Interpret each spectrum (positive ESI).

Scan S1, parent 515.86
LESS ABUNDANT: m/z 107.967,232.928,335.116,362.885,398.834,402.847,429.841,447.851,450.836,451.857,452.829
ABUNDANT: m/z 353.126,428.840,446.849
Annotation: Likely inorganic or metal-containing ion. Estimated probability 0.80. Elutes at 9.4 min.

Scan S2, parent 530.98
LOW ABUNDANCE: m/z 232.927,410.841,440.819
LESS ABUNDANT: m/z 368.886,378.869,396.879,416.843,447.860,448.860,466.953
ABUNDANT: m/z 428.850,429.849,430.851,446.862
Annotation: Likely inorganic or metal-containing ion. Estimated probability 0.80. Elutes at 8.9 min.

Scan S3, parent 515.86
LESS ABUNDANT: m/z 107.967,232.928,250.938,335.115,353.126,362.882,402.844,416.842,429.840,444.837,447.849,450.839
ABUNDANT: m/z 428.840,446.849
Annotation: Likely inorganic or metal-containing ion. Estimated probability 0.80. Elutes at 9.2 min.

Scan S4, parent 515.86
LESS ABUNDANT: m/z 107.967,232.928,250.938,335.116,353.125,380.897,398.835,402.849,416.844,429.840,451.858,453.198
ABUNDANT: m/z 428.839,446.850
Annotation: Likely inorganic or metal-containing ion. Estimated probability 0.80. Elutes at 9.3 min.

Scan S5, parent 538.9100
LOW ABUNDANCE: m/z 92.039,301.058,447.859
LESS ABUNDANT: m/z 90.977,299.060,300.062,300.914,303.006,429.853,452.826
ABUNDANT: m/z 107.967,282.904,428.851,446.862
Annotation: Likely inorganic or metal-containing ion. Estimated probability 0.80. Elutes at 9.0 min.

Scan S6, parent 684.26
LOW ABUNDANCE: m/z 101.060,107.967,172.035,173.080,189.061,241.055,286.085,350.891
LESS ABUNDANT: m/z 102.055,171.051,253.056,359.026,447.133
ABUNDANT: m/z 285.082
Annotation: Low-mass fragments fit 102.055 C4H8NO2+, 101.060 C5H9O2+. Elutes at 9.1 min.

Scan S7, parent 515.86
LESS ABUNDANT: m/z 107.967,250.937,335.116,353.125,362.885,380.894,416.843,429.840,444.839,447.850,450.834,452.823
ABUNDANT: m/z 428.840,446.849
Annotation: Likely inorganic or metal-containing ion. Estimated probability 0.80. Elutes at 9.1 min.

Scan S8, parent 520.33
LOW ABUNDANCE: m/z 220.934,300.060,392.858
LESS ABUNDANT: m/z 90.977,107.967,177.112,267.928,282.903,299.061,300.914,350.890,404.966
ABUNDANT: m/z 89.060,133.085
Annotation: Low-mass fragments fit 89.060 C4H9O2+. Elutes at 9.4 min.

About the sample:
Organism or sample type: Nostoc punctiforme
Acquired on: Q Exactive
Preparation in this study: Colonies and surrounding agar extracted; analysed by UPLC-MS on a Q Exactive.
Sample: genotype: wild type; strain: ATCC 29133 (PCC 73102); extract: colony and surrounding agar
Data set: Nostoc punctiforme ATCC 29133
MassIVE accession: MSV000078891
